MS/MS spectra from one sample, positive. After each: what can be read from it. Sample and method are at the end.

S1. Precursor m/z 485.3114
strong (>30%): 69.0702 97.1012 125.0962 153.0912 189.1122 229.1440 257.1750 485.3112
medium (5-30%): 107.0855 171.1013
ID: Tentative composition C26H45O8+. Observed at 5.1 min.
Assigned peaks: m/z 69.0702 C5H9+; m/z 97.1012 C7H13+; m/z 107.0855 C8H11+; m/z 125.0962 C8H13O+; m/z 153.0912 C9H13O2+; m/z 171.1013 C9H15O3+; m/z 189.1122 C9H17O4+; m/z 229.1440 C12H21O4+; m/z 257.1750 C14H25O4+; m/z 485.3112 C26H45O8+ precursor

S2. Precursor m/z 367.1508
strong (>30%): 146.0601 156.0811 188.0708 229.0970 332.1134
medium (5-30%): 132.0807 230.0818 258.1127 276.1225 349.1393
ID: [M+H]+ of C17H22N2O7; probably 1-beta-D-Glucopyranosyl-L-tryptophan, NC(Cc1cn(C2OC(CO)C(O)C(O)C2O)c2ccccc12)C(=O)O or a near isomer. Observed at 0.8 min.
Assigned peaks: m/z 132.0807 C9H10N+; m/z 146.0601 C9H8NO+; m/z 156.0811 C11H10N+; m/z 188.0708 C11H10NO2+; m/z 229.0970 C13H13N2O2+; m/z 230.0818 C13H12NO3+; m/z 258.1127 C15H16NO3+; m/z 276.1225 C15H18NO4+; m/z 332.1134 C17H18NO6+; m/z 349.1393 C17H21N2O6+
Structure candidates for C17H22N2O7 [M+H]+, most likely first: Tryptophan 2-C-mannoside, NC(Cc1c(C2OC(CO)C(O)C(O)C2O)[nH]c2ccccc12)C(=O)O: 30%; 1-beta-D-Glucopyranosyl-L-tryptophan, NC(Cc1cn(C2OC(CO)C(O)C(O)C2O)c2ccccc12)C(=O)O: 22%; O=C(O)C1Cc2c([nH]c3ccccc23)C(C(O)C(O)C(O)C(O)CO)N1: 3%; something else: 45%

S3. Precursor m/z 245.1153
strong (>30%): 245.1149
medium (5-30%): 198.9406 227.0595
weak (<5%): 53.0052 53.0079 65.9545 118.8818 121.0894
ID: Tentative composition C13H18NaO3+. Another ion of the same compound would help confirm this. Observed at 3.4 min.

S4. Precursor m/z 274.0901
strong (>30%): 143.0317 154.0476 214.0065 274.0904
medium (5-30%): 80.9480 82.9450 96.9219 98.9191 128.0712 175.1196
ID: [M+Na]+ of C9H17NO7, probably CC(NC(C=O)C(O)C(O)C(O)CO)C(=O)O. Observed at 0.3 min.
Assigned peaks: m/z 128.0712 C6H10NO2+; m/z 143.0317 C4H8NaO4+; m/z 154.0476 C5H9NNaO3+; m/z 274.0904 C9H17NNaO7+ precursor
Structure candidates for C9H17NO7 [M+Na]+, most likely first: CC(NC(C=O)C(O)C(O)C(O)CO)C(=O)O: 71%; CC(NC1C(O)OC(CO)C(O)C1O)C(=O)O (in silico): 3%; something else: 26%

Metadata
Organism or sample type: Homo sapiens
Instrument: Q Exactive
Sample: treatment: Rox diet; clinical group: rheumatoid arthritis; material: blood serum; time: 14 days before diet
Study: Pilot Data - Human Rheumatoid arthritis
Repository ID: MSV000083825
